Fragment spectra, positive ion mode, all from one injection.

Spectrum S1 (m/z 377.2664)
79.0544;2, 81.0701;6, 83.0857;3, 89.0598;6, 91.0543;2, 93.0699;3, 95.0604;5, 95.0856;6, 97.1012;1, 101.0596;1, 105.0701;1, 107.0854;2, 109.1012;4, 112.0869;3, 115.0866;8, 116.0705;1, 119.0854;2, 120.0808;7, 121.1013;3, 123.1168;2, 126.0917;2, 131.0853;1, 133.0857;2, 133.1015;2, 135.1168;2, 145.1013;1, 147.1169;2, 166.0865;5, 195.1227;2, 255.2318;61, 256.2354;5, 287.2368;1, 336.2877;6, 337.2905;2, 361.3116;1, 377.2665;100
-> Small ions: 120.0808 C8H10N+, 115.0866 C5H11N2O+, 109.1012 C8H13+, 95.0856 C7H11+, 95.0604 C5H7N2+, 89.0598 C4H9O2+, 81.0701 C6H9+. RT = 425 s

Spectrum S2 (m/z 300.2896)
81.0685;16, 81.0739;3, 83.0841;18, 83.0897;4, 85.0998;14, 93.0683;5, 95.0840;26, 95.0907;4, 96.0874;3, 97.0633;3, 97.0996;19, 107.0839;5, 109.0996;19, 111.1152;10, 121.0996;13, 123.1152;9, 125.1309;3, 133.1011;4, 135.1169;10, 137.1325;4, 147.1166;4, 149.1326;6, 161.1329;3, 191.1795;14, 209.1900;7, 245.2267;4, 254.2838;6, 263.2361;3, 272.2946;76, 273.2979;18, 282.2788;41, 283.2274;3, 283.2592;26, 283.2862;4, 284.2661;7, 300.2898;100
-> Ion formula C18H38NO2+; adduct and structure open. A better scan would help confirm this. RT = 424 s

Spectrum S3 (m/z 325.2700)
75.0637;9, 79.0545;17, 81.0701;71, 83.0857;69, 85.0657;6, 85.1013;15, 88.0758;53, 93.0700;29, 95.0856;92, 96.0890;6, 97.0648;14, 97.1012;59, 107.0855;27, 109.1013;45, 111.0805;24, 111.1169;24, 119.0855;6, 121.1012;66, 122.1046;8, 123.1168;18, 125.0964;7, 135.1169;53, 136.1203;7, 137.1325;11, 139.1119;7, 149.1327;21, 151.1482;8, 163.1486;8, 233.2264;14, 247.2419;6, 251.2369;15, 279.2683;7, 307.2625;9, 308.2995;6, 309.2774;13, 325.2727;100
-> Small ions: 125.0964 C8H13O+, 119.0855 C9H11+, 111.1169 C8H15+, 109.1013 C8H13+, 107.0855 C8H11+, 97.1012 C7H13+, 95.0856 C7H11+, 93.0700 C7H9+, 88.0758 C4H10NO+, 85.1013 C6H13+, 85.0657 C5H9O+, 83.0857 C6H11+, 81.0701 C6H9+, 79.0545 C6H7+. RT = 428 s

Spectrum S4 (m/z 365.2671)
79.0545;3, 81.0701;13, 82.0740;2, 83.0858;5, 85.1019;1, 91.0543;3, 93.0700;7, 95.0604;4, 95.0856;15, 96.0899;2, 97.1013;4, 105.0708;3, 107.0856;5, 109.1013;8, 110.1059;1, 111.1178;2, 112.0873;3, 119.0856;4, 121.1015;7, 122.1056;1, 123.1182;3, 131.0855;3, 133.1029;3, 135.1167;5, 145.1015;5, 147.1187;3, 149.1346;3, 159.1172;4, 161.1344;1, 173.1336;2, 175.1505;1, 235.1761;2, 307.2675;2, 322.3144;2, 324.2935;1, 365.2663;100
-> Likely the lipid MG 17:1 (C20H38O4, [M+Na]+). This ion alone may not settle the call. RT = 429 s.
Peak assignments: 365.2663: C20H38NaO4+ (precursor); 159.1172: C12H15+; 145.1015: C11H13+; 131.0855: C10H11+; 119.0856: C9H11+; 111.1178: C8H15+; 109.1013: C8H13+; 107.0856: C8H11+; 105.0708: C8H9+; 97.1013: C7H13+; 95.0856: C7H11+; 93.0700: C7H9+; 91.0543: C7H7+; 85.1019: C6H13+; 83.0858: C6H11+; 81.0701: C6H9+; 79.0545: C6H7+

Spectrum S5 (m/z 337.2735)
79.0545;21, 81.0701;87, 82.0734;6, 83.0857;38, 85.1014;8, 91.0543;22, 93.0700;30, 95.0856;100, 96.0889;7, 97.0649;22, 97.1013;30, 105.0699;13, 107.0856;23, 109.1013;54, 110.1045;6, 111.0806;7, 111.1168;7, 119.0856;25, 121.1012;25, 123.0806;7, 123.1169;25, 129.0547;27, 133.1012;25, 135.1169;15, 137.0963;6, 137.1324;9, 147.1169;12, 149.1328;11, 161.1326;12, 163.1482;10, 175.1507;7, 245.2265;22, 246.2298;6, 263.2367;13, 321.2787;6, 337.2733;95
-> Tentatively the lipid MG 18:2 (C21H38O4, [M+H-H2O]+). RT = 427 s.
Peak assignments: 337.2733: C21H37O3+ (precursor); 263.2367: C18H31O+ (loss of C3H6O2); 245.2265: C18H29+ (loss of C3H8O3); 163.1482: C12H19+ (loss of C9H18O3); 161.1326: C12H17+ (loss of C9H20O3); 147.1169: C11H15+ (loss of C10H22O3); 137.1324: C10H17+; 137.0963: C9H13O+; 133.1012: C10H13+; 129.0547: C6H9O3+; 123.0806: C8H11O+; 119.0856: C9H11+; 111.1168: C8H15+; 111.0806: C7H11O+; 109.1013: C8H13+; 107.0856: C8H11+; 105.0699: C8H9+; 97.1013: C7H13+; 97.0649: C6H9O+; 95.0856: C7H11+; 93.0700: C7H9+; 91.0543: C7H7+; 85.1014: C6H13+; 83.0857: C6H11+; 81.0701: C6H9+; 79.0545: C6H7+

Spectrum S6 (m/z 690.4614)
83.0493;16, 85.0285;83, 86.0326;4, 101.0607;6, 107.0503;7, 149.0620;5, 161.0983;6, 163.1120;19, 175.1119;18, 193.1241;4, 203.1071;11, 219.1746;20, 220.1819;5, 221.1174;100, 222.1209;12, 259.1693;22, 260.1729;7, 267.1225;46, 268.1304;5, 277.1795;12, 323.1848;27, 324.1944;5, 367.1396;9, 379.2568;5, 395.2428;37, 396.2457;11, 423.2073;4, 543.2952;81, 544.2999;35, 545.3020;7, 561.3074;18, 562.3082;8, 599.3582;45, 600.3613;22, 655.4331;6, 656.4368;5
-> C39H64NO9+; most likely C39H60O9 as [M+NH4]+. No structure assigned. RT = 430 s.
Peak assignments: 561.3074: C31H45O9+ (loss of C8H19N); 395.2428: C22H35O6+; 367.1396: C18H23O8+; 324.1944: C21H26NO2+; 323.1848: C18H27O5+; 277.1795: C17H25O3+; 267.1225: C14H19O5+; 259.1693: C17H23O2+; 221.1174: C13H17O3+; 219.1746: C15H23O+; 203.1071: C13H15O2+; 175.1119: C12H15O+; 163.1120: C11H15O+; 101.0607: C5H9O2+; 85.0285: C4H5O2+; 83.0493: C5H7O+

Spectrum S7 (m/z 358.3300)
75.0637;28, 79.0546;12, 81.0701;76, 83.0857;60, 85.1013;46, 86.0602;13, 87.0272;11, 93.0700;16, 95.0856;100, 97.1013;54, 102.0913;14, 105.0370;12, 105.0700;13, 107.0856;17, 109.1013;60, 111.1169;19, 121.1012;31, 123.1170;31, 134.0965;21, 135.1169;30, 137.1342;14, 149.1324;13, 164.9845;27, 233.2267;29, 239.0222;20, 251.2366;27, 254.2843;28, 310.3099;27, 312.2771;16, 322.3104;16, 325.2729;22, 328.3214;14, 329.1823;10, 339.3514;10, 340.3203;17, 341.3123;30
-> Formula candidates: C21H44NO3+ (70% of fragment height). The first would be C21H43NO3 as [M+H]+. Under C21H44NO3+: fragment formulas: 340.3203 C21H42NO2+, 328.3214 C20H42NO2+, 322.3104 C21H40NO+, 310.3099 C20H40NO+, 254.2843 C17H36N+, 134.0965 C9H12N+, 111.1169 C8H15+, 109.1013 C8H13+, 107.0856 C8H11+, 105.0700 C8H9+, 102.0913 C5H12NO+, 97.1013 C7H13+, 95.0856 C7H11+, 93.0700 C7H9+, 86.0602 C4H8NO+, 85.1013 C6H13+, 83.0857 C6H11+, 81.0701 C6H9+, 79.0546 C6H7+. Losses from the precursor: H2O to 340.3203, 2 H2O to 322.3104. RT = 429 s

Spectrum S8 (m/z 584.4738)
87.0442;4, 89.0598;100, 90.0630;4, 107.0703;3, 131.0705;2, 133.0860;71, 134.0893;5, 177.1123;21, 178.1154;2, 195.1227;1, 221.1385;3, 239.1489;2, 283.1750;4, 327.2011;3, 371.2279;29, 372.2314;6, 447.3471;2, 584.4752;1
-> Tentatively CCCCCCCCCCCCCCOCCOCCOCCOCCOCCOCCOCCOCCO or a related isomer (C30H62O9, [M+NH4]+). Class: Organooxygen compounds. RT = 431 s.
Peak assignments: 584.4752: C30H66NO9+ (precursor); 371.2279: C16H35O9+; 177.1123: C8H17O4+; 133.0860: C6H13O3+; 89.0598: C4H9O2+
Chance of each structure for C30H62O9 [M+NH4]+: CCCCCCCCCCCCCCOCCOCCOCCOCCOCCOCCOCCOCCO (60%); something else (40%)

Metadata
The study covers: Homo sapiens, Propionibacterium acnes
Instrument: Q Exactive
Preparation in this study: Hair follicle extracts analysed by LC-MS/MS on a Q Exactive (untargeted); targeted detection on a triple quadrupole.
Material: hair follicle extract
Data set: hair follicles propimycin detection
